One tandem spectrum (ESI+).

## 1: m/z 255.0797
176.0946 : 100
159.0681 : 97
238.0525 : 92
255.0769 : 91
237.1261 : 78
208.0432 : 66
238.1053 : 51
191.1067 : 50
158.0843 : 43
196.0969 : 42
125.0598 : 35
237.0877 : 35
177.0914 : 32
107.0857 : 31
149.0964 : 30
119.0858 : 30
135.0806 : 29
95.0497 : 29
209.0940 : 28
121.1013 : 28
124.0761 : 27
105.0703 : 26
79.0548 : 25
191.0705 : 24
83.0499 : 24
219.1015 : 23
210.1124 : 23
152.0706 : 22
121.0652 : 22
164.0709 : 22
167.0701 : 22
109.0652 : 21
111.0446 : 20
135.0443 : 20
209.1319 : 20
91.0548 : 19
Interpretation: C11H15N2O3S+; most likely C11H14N2O3S as [M+H]+. No structure assigned. Estimated probability 0.78. tR 120 s.

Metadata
Source given for the study: environmental samples
Mass spectrometer: Q Exactive
Preparation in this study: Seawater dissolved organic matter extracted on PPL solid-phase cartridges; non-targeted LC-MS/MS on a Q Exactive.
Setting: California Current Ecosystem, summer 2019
Extract: PPL solid-phase extraction
Material: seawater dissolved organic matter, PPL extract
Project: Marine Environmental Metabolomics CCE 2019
